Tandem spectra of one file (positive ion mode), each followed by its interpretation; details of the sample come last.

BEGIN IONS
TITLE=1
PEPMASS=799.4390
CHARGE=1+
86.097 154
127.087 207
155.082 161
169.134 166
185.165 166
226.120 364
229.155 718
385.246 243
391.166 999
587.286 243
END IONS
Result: Small ions: 169.134 C9H17N2O+, 155.082 C7H11N2O2+, 127.087 C6H11N2O+, 86.097 C5H12N+. Commonly read as 86.097 (leucine or isoleucine immonium), though other structures fit. No formula scored well. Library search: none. tR 213 s.

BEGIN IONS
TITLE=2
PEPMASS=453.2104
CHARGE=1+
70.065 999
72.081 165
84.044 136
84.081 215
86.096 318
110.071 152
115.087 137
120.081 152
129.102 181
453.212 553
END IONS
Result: Small ions: 129.102 C6H13N2O+, 120.081 C8H10N+, 115.087 C5H11N2O+, 110.071 C5H8N3+, 86.096 C5H12N+, 84.081 C5H10N+, 84.044 C4H6NO+, 72.081 C4H10N+, 70.065 C4H8N+. Commonly read as 120.081 (phenylalanine immonium), 110.071 (histidine immonium), 86.096 (leucine or isoleucine immonium), though other structures fit. Candidate ion formulas, none certain: C19H29N6O7+ (score 0.27, explains 94%). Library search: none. tR 213 s.

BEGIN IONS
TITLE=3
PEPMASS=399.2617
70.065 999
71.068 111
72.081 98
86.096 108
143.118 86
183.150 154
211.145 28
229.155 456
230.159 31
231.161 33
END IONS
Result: [M+H]+ of C19H34N4O5; a weak lead is CCC(C)C(NC(=O)C1CCCN1C(=O)C(NC(=O)C(C)N)C(C)C)C(=O)O or something close to it. tR 214 s.
Chance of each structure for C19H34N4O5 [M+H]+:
  0.36 CCC(C)C(NC(=O)C1CCCN1C(=O)C(NC(=O)C(C)N)C(C)C)C(=O)O
  0.03 CC(C)CC(NC(=O)C1CCCN1C(=O)C(NC(=O)C(C)N)C(C)C)C(=O)O (in silico)
  0.61 none of these
Peak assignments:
  229.155 C11H21N2O3+
  183.150 C10H19N2O+
  143.118 C7H15N2O+
  86.096 C5H12N+
  72.081 C4H10N+
  70.065 C4H8N+

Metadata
Sample origin: Escherichia coli
Instrument: Orbitrap ID-X
Medium: M20
Extract: XAD resin
Method: Orbitrap ID-X LC-MS/MS
Study: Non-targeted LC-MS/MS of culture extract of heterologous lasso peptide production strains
